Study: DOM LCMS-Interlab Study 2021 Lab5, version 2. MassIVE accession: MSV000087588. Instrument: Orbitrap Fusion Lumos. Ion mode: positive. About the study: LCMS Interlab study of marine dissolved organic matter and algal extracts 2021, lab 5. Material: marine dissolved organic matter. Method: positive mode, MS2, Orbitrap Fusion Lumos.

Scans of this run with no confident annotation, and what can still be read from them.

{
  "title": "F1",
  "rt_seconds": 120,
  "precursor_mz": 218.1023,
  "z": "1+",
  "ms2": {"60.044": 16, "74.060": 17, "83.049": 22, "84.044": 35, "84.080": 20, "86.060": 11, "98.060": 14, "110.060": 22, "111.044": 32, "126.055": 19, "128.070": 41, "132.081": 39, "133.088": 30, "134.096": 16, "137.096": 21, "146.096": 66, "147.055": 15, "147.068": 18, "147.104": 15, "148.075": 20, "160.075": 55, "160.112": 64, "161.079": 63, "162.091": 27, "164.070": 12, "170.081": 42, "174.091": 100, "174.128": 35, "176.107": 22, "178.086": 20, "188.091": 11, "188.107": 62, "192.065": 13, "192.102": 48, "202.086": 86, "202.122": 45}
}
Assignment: Ion formula C9H16NO5+; adduct and structure open. A better scan would help confirm this. Much of the strong signal is not assigned to this ion.

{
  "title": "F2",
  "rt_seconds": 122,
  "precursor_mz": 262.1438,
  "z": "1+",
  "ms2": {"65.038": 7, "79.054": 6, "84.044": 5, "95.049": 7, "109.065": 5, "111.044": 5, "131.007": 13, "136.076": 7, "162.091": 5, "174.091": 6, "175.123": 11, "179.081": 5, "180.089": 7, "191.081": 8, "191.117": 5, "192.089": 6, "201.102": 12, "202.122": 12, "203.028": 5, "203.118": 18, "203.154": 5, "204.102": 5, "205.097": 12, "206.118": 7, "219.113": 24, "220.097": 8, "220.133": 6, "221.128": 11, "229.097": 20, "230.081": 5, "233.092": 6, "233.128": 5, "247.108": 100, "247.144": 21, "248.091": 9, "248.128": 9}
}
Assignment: Ion formula C15H20NO3+; adduct and structure open. A better scan would help confirm this. Much of the strong signal is not assigned to this ion.

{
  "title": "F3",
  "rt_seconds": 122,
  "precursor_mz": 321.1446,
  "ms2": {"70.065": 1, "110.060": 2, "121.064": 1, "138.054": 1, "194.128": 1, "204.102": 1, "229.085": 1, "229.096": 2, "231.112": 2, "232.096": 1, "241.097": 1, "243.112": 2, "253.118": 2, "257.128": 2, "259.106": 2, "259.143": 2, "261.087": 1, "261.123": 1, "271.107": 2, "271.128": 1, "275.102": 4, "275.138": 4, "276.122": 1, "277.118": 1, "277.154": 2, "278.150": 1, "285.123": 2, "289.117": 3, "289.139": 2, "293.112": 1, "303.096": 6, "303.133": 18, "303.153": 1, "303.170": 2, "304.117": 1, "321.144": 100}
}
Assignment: Ion formula probably C16H21N2O5+.
Peak formulas, by exact mass: 321.144 = precursor; 304.117 = C16H18NO5+ loss of NH3; 303.133 = C16H19N2O4+ loss of H2O; 293.112 = C14H17N2O5+ loss of C2H4; 289.117 = C15H17N2O4+ loss of CH4O; 285.123 = C16H17N2O3+ loss of 2 H2O; 277.154 = C15H21N2O3+ loss of CO2; 277.118 = C14H17N2O4+ loss of C2H4O; 276.122 = C15H18NO4+ loss of CH3NO; 275.138 = C15H19N2O3+ loss of CH2O2; 275.102 = C14H15N2O4+ loss of C2H6O; 271.128 = C12H19N2O5+ loss of C4H2; 271.107 = C15H15N2O3+ loss of CH6O2; 261.123 = C14H17N2O3+ loss of C2H4O2; 261.087 = C13H13N2O4+ loss of C3H8O; 259.143 = C15H19N2O2+ loss of CH2O3; 257.128 = C15H17N2O2+ loss of CH2O2 + H2O; 253.118 = C12H17N2O4+ loss of C4H4O; 243.112 = C14H15N2O2+ loss of C2H6O3; 241.097 = C14H13N2O2+ loss of C2H8O3; 232.096 = C13H14NO3+ loss of C3H7NO2; 231.112 = C13H15N2O2+ loss of C3H6O3; 229.096 = C13H13N2O2+ loss of C3H8O3; 229.085 = C14H13O3+ loss of C2H8N2O2; 204.102 = C12H14NO2+; 138.054 = C7H8NO2+; 121.064 = C8H9O+; 110.060 = C6H8NO+; 70.065 = C4H8N+

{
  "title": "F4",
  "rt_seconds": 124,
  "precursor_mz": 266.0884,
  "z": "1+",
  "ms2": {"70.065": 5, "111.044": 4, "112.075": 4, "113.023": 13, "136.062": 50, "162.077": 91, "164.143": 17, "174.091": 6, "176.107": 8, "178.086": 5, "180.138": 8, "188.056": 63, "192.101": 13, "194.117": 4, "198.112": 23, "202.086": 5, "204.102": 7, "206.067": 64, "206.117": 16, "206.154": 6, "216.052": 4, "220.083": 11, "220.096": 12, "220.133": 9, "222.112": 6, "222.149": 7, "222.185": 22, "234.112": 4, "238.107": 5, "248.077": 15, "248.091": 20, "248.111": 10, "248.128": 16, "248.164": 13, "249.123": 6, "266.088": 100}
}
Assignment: Ion C10H12N5O4+, likely [M+H]+ of C10H11N5O4; structure open. Likely class: Carboxylic acids and derivatives.
Peak formulas, by exact mass: 266.088 = precursor; 248.077 = C10H10N5O3+ loss of H2O; 220.083 = C9H10N5O2+ loss of CH2O2; 216.052 = C9H6N5O2+ loss of CH6O2; 206.067 = C8H8N5O2+ loss of C2H4O2; 188.056 = C8H6N5O+ loss of C2H6O3; 162.077 = C7H8N5+; 136.062 = C5H6N5+; 113.023 = C5H5O3+; 112.075 = C6H10NO+; 111.044 = C6H7O2+; 70.065 = C4H8N+

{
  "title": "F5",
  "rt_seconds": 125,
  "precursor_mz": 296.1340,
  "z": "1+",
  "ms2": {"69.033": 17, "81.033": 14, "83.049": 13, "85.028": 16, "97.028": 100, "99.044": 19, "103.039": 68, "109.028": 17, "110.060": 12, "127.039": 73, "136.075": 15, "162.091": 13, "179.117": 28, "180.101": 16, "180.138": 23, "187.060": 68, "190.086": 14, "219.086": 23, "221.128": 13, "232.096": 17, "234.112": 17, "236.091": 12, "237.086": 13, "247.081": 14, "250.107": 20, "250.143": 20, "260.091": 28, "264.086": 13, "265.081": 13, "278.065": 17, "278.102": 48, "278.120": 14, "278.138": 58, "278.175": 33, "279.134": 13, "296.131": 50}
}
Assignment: Ion formula probably C11H22NO8+.
Peak formulas, by exact mass: 296.131 = precursor; 247.081 = C10H15O7+ loss of CH7NO; 219.086 = C9H15O6+ loss of C2H7NO2; 187.060 = C8H11O5+; 180.101 = C10H14NO2+; 162.091 = C10H12NO+; 136.075 = C8H10NO+; 127.039 = C6H7O3+; 110.060 = C6H8NO+; 109.028 = C6H5O2+; 103.039 = C4H7O3+; 99.044 = C5H7O2+; 97.028 = C5H5O2+; 85.028 = C4H5O2+; 83.049 = C5H7O+; 81.033 = C5H5O+; 69.033 = C4H5O+
Structure candidates for C11H18O8 [M+NH4]+, most likely first: COC1OC(CO)C(O)C(OC(C)=O)C1OC(C)=O: 0.09; COC1C(O)C(CO)OC(OC(C)=O)C1OC(C)=O: 0.07; none of these: 0.84

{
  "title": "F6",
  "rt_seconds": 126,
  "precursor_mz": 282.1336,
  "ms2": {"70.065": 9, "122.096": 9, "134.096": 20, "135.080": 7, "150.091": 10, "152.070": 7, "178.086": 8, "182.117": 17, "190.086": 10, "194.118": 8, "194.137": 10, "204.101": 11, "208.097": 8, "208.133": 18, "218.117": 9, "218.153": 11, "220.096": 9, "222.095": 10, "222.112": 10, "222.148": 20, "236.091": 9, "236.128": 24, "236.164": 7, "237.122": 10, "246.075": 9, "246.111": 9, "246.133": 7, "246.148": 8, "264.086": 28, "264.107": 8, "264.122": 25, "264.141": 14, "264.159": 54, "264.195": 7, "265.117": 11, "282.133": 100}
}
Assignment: Ion C14H20NO5+, likely [M+H]+ of C14H19NO5; structure open.
Peak formulas, by exact mass: 282.133 = precursor; 264.122 = C14H18NO4+ loss of H2O; 246.111 = C14H16NO3+ loss of 2 H2O; 236.128 = C13H18NO3+ loss of CH2O2; 236.091 = C12H14NO4+ loss of C2H6O; 222.112 = C12H16NO3+ loss of C2H4O2; 220.096 = C12H14NO3+ loss of C2H6O2; 218.117 = C13H16NO2+ loss of CH2O2 + H2O; 208.133 = C12H18NO2+ loss of C2H2O3; 208.097 = C11H14NO3+ loss of C3H6O2; 204.101 = C12H14NO2+ loss of C2H6O3; 194.118 = C11H16NO2+ loss of C3H4O3; 190.086 = C11H12NO2+ loss of C3H8O3; 182.117 = C10H16NO2+; 178.086 = C10H12NO2+; 152.070 = C8H10NO2+; 150.091 = C9H12NO+; 135.080 = C9H11O+; 134.096 = C9H12N+; 122.096 = C8H12N+; 70.065 = C4H8N+

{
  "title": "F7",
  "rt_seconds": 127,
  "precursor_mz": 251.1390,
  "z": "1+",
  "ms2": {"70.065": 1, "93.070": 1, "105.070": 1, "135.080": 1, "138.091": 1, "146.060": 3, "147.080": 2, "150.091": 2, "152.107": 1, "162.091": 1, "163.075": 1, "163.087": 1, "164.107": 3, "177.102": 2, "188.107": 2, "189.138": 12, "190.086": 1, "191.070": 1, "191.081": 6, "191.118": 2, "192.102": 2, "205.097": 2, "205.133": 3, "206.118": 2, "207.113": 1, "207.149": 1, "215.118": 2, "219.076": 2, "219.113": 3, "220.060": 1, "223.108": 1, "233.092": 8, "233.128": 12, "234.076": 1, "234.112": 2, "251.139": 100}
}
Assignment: Ion C13H19N2O3+, likely [M+H]+ of C13H18N2O3; structure open.
Peak formulas, by exact mass: 251.139 = precursor; 234.112 = C13H16NO3+ loss of NH3; 233.128 = C13H17N2O2+ loss of H2O; 223.108 = C11H15N2O3+ loss of C2H4; 219.113 = C12H15N2O2+ loss of CH4O; 215.118 = C13H15N2O+ loss of 2 H2O; 207.149 = C12H19N2O+ loss of CO2; 207.113 = C11H15N2O2+ loss of C2H4O; 206.118 = C12H16NO2+ loss of CH3NO; 205.133 = C12H17N2O+ loss of CH2O2; 205.097 = C11H13N2O2+ loss of C2H6O; 192.102 = C11H14NO2+ loss of C2H5NO; 191.118 = C11H15N2O+ loss of C2H4O2; 191.081 = C10H11N2O2+ loss of C3H8O; 191.070 = C11H11O3+ loss of C2H8N2; 190.086 = C11H12NO2+ loss of C2H7NO; 189.138 = C12H17N2+ loss of CH2O3; 188.107 = C12H14NO+ loss of CH5NO2; 177.102 = C10H13N2O+ loss of C3H6O2; 164.107 = C10H14NO+ loss of C3H5NO2; 163.087 = C9H11N2O+ loss of C4H8O2; 163.075 = C10H11O2+ loss of C3H8N2O; 162.091 = C10H12NO+ loss of C3H7NO2; 152.107 = C9H14NO+ loss of C4H5NO2; 150.091 = C9H12NO+; 147.080 = C10H11O+; 146.060 = C9H8NO+; 138.091 = C8H12NO+; 135.080 = C9H11O+; 105.070 = C8H9+; 93.070 = C7H9+; 70.065 = C4H8N+
Structure candidates for C13H18N2O3 [M+H]+, most likely first: Cladosin C (major tautomer), CC(C)=C1NC(=O)C(C(=N)C=CCC(C)O)=C1O: 0.42; CC1=CC2(C)OC3C(C(=O)N(C)C3O)C2N=C1C: 0.04; CC1CC(=C2NC3CCCCC3NC2=O)C(=O)O1: 0.04; none of these: 0.50

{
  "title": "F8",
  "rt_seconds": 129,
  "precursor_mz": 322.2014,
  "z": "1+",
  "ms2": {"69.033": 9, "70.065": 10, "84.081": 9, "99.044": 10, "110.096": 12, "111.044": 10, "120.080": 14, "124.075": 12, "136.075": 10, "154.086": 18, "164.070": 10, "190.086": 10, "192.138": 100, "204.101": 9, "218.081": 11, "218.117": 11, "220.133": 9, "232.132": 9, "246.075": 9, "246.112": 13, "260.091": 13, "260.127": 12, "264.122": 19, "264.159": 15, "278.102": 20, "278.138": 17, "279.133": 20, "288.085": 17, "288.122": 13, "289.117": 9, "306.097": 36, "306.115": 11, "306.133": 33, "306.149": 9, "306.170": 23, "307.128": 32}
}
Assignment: Ion formula probably C18H28NO4+.
Peak formulas, by exact mass: 306.170 = C17H24NO4+ loss of CH4; 278.138 = C15H20NO4+ loss of C3H8; 264.159 = C15H22NO3+ loss of C3H6O; 264.122 = C14H18NO4+ loss of C4H10; 260.127 = C15H18NO3+ loss of C3H10O; 232.132 = C14H18NO2+ loss of C4H10O2; 220.133 = C13H18NO2+; 218.117 = C13H16NO2+; 204.101 = C12H14NO2+; 192.138 = C12H18NO+; 190.086 = C11H12NO2+; 164.070 = C9H10NO2+; 154.086 = C8H12NO2+; 136.075 = C8H10NO+; 124.075 = C7H10NO+; 120.080 = C8H10N+; 111.044 = C6H7O2+; 110.096 = C7H12N+; 99.044 = C5H7O2+; 84.081 = C5H10N+; 70.065 = C4H8N+; 69.033 = C4H5O+

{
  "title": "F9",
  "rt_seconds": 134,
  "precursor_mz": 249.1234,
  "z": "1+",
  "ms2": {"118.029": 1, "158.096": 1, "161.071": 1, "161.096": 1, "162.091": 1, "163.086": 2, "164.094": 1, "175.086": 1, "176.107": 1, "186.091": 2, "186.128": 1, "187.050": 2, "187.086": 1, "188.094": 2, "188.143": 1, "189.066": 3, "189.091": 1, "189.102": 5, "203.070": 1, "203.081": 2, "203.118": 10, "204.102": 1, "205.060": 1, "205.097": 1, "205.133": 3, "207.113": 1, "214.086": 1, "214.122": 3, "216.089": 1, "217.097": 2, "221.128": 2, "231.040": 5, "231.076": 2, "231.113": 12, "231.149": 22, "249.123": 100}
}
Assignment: Ion formula C13H17N2O3+; adduct and structure open.
Peak formulas, by exact mass: 249.123 = precursor; 231.113 = C13H15N2O2+ loss of H2O; 221.128 = C12H17N2O2+ loss of CO; 217.097 = C12H13N2O2+ loss of CH4O; 214.086 = C13H12NO2+ loss of H2O + NH3; 207.113 = C11H15N2O2+ loss of C2H2O; 205.133 = C12H17N2O+ loss of CO2; 205.060 = C10H9N2O3+ loss of C3H8; 203.118 = C12H15N2O+ loss of CH2O2; 203.081 = C11H11N2O2+ loss of C2H6O; 189.102 = C11H13N2O+ loss of C2H4O2; 189.066 = C10H9N2O2+ loss of C3H8O; 187.086 = C11H11N2O+ loss of C2H6O2; 187.050 = C10H7N2O2+ loss of C3H10O; 186.091 = C12H12NO+ loss of CH5NO2; 176.107 = C11H14NO+ loss of C2H3NO2; 163.086 = C9H11N2O+ loss of C4H6O2; 161.071 = C9H9N2O+ loss of C4H8O2; 158.096 = C11H12N+ loss of C2H5NO3; 118.029 = C7H4NO+

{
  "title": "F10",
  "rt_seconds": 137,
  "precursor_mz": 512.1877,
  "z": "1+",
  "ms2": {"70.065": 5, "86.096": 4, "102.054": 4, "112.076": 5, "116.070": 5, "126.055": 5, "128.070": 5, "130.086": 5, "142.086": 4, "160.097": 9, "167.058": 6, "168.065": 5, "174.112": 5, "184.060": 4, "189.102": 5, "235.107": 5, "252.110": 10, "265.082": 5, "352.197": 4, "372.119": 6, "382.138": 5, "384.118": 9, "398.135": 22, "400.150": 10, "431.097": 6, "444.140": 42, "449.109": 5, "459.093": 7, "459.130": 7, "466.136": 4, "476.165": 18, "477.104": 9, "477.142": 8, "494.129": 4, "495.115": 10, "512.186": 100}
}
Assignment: Losses from the precursor: 2 H2O to 476.165. By mass alone: 174.112 C8H16NO3+, 168.065 C8H10NO3+, 160.097 C7H14NO3+, 142.086 C7H12NO2+, 130.086 C6H12NO2+, 128.070 C6H10NO2+, 126.055 C6H8NO2+, 116.070 C5H10NO2+, 112.076 C6H10NO+, 102.054 C4H8NO2+, 86.096 C5H12N+, 70.065 C4H8N+.

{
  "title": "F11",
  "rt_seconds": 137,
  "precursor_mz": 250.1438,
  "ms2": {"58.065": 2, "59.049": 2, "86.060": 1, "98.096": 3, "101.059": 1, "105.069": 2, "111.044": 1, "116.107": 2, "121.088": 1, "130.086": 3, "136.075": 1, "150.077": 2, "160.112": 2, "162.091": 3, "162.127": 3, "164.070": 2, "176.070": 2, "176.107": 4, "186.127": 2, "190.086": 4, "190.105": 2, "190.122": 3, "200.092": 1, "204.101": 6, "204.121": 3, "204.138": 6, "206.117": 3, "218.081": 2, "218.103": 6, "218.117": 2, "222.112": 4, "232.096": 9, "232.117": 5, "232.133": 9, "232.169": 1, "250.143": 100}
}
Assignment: Ion formula C14H20NO3+; adduct and structure open.
Peak formulas, by exact mass: 250.143 = precursor; 232.133 = C14H18NO2+ loss of H2O; 222.112 = C12H16NO3+ loss of C2H4; 218.117 = C13H16NO2+ loss of CH4O; 206.117 = C12H16NO2+ loss of C2H4O; 204.138 = C13H18NO+ loss of CH2O2; 204.101 = C12H14NO2+ loss of C2H6O; 190.122 = C12H16NO+ loss of C2H4O2; 190.086 = C11H12NO2+ loss of C3H8O; 186.127 = C13H16N+ loss of CH2O2 + H2O; 176.107 = C11H14NO+ loss of C3H6O2; 176.070 = C10H10NO2+ loss of C4H10O; 164.070 = C9H10NO2+ loss of C5H10O; 162.127 = C11H16N+ loss of C3H4O3; 162.091 = C10H12NO+ loss of C4H8O2; 160.112 = C11H14N+ loss of C3H6O3; 136.075 = C8H10NO+; 130.086 = C6H12NO2+; 121.088 = C8H11N+•; 116.107 = C6H14NO+; 111.044 = C6H7O2+; 105.069 = C8H9+; 101.059 = C5H9O2+; 98.096 = C6H12N+; 86.060 = C4H8NO+; 59.049 = C3H7O+; 58.065 = C3H8N+

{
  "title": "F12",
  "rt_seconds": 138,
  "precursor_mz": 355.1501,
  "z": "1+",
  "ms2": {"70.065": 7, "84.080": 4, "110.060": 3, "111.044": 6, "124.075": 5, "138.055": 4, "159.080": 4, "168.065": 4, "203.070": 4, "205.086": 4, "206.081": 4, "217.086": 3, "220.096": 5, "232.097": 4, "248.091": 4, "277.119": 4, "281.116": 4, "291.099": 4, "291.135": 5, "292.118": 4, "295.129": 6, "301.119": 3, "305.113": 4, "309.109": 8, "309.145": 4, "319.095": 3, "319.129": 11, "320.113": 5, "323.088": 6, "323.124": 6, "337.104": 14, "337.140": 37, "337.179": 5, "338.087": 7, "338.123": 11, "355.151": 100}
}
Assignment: Ion formula probably C16H23N2O7+.
Peak formulas, by exact mass: 355.151 = precursor; 338.123 = C16H20NO7+ loss of NH3; 337.140 = C16H21N2O6+ loss of H2O; 323.124 = C15H19N2O6+ loss of CH4O; 320.113 = C16H18NO6+ loss of H2O + NH3; 319.129 = C16H19N2O5+ loss of 2 H2O; 305.113 = C15H17N2O5+ loss of CH6O2; 295.129 = C14H19N2O5+ loss of C2H4O2; 292.118 = C15H18NO5+ loss of CH5NO2; 248.091 = C13H14NO4+; 232.097 = C13H14NO3+; 220.096 = C12H14NO3+; 217.086 = C13H13O3+; 206.081 = C11H12NO3+; 205.086 = C12H13O3+; 203.070 = C12H11O3+; 168.065 = C8H10NO3+; 159.080 = C11H11O+; 138.055 = C7H8NO2+; 124.075 = C7H10NO+; 111.044 = C6H7O2+; 110.060 = C6H8NO+; 84.080 = C5H10N+; 70.065 = C4H8N+

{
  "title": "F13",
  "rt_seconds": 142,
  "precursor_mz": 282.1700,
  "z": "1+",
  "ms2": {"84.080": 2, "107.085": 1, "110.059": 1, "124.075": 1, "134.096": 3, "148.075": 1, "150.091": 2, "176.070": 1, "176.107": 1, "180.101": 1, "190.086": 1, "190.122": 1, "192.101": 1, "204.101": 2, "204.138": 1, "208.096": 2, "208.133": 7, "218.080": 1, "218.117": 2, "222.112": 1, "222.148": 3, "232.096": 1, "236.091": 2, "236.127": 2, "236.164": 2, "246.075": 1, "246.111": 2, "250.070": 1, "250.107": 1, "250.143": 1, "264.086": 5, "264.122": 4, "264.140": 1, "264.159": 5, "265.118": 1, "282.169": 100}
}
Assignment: Ion C15H24NO4+, likely [M+H]+ of C15H23NO4; structure open.
Peak formulas, by exact mass: 282.169 = precursor; 264.159 = C15H22NO3+ loss of H2O; 250.143 = C14H20NO3+ loss of CH4O; 236.164 = C14H22NO2+ loss of CH2O2; 236.127 = C13H18NO3+ loss of C2H6O; 222.148 = C13H20NO2+ loss of C2H4O2; 222.112 = C12H16NO3+ loss of C3H8O; 218.117 = C13H16NO2+ loss of C2H8O2; 208.133 = C12H18NO2+ loss of C3H6O2; 208.096 = C11H14NO3+ loss of C4H10O; 204.138 = C13H18NO+ loss of C2H6O3; 204.101 = C12H14NO2+ loss of C3H10O2; 192.101 = C11H14NO2+ loss of C4H10O2; 190.122 = C12H16NO+ loss of C3H8O3; 180.101 = C10H14NO2+; 176.107 = C11H14NO+; 150.091 = C9H12NO+; 148.075 = C9H10NO+; 134.096 = C9H12N+; 124.075 = C7H10NO+; 110.059 = C6H8NO+; 107.085 = C8H11+; 84.080 = C5H10N+

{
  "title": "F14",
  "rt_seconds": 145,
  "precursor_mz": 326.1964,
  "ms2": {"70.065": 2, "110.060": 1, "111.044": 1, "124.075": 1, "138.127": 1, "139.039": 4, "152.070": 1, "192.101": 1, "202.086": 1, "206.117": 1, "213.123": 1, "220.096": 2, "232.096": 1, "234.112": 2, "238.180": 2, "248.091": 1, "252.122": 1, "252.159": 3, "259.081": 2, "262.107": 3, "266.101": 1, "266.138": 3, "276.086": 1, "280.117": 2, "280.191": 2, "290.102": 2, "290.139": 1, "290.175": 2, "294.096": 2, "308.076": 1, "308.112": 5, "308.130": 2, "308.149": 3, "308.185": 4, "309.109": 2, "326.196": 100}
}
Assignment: Ion formula probably C17H28NO5+. Another ion of the same compound would help confirm this.

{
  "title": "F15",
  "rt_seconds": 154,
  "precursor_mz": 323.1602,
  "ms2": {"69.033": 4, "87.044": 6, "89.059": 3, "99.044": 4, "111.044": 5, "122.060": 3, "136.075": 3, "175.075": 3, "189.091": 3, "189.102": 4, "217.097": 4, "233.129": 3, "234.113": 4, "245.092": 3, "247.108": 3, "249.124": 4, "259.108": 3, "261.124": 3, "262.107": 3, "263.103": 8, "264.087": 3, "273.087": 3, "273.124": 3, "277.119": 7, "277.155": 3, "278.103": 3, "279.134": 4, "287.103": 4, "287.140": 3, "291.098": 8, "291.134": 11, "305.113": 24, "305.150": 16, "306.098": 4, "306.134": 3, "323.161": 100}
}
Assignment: Ion formula probably C16H23N2O5+. A better scan would help confirm this.
Peak formulas, by exact mass: 323.161 = precursor; 306.134 = C16H20NO5+ loss of NH3; 305.150 = C16H21N2O4+ loss of H2O; 291.134 = C15H19N2O4+ loss of CH4O; 279.134 = C14H19N2O4+ loss of C2H4O; 278.103 = C14H16NO5+ loss of C2H7N; 277.155 = C15H21N2O3+ loss of CH2O2; 277.119 = C14H17N2O4+ loss of C2H6O; 273.124 = C15H17N2O3+ loss of CH6O2; 264.087 = C13H14NO5+ loss of C3H9N; 263.103 = C13H15N2O4+ loss of C3H8O; 262.107 = C14H16NO4+ loss of C2H7NO; 261.124 = C14H17N2O3+ loss of C2H6O2; 259.108 = C14H15N2O3+ loss of C2H8O2; 249.124 = C13H17N2O3+ loss of C3H6O2; 247.108 = C13H15N2O3+ loss of C3H8O2; 245.092 = C13H13N2O3+ loss of C3H10O2; 234.113 = C13H16NO3+ loss of C3H7NO2; 233.129 = C13H17N2O2+ loss of C3H6O3; 217.097 = C12H13N2O2+; 189.102 = C11H13N2O+; 189.091 = C12H13O2+; 175.075 = C11H11O2+; 136.075 = C8H10NO+; 122.060 = C7H8NO+; 111.044 = C6H7O2+; 99.044 = C5H7O2+; 89.059 = C4H9O2+; 87.044 = C4H7O2+; 69.033 = C4H5O+

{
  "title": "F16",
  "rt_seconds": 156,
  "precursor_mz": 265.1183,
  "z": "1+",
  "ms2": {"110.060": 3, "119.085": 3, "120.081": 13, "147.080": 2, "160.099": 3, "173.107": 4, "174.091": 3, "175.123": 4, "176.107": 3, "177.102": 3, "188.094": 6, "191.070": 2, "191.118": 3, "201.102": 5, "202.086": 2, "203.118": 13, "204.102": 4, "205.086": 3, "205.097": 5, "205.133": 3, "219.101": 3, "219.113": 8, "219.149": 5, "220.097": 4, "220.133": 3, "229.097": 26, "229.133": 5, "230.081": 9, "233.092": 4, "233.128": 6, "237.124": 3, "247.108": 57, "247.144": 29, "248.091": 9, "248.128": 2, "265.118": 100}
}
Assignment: Ion formula probably C13H17N2O4+.
Peak formulas, by exact mass: 265.118 = precursor; 248.091 = C13H14NO4+ loss of NH3; 247.108 = C13H15N2O3+ loss of H2O; 237.124 = C12H17N2O3+ loss of CO; 233.092 = C12H13N2O3+ loss of CH4O; 230.081 = C13H12NO3+ loss of H2O + NH3; 229.097 = C13H13N2O2+ loss of 2 H2O; 220.097 = C12H14NO3+ loss of CH3NO; 219.113 = C12H15N2O2+ loss of CH2O2; 205.097 = C11H13N2O2+ loss of C2H4O2; 205.086 = C12H13O3+ loss of CH4N2O; 204.102 = C12H14NO2+ loss of CH3NO2; 203.118 = C12H15N2O+ loss of CH2O3; 202.086 = C12H12NO2+ loss of CH5NO2; 201.102 = C12H13N2O+ loss of CH2O2 + H2O; 191.118 = C11H15N2O+ loss of C2H2O3; 177.102 = C10H13N2O+ loss of C3H4O3; 176.107 = C11H14NO+ loss of C2H3NO3; 175.123 = C11H15N2+ loss of C2H2O4; 174.091 = C11H12NO+ loss of C2H5NO3; 173.107 = C11H13N2+ loss of C2H4O4; 120.081 = C8H10N+; 119.085 = C9H11+; 110.060 = C6H8NO+
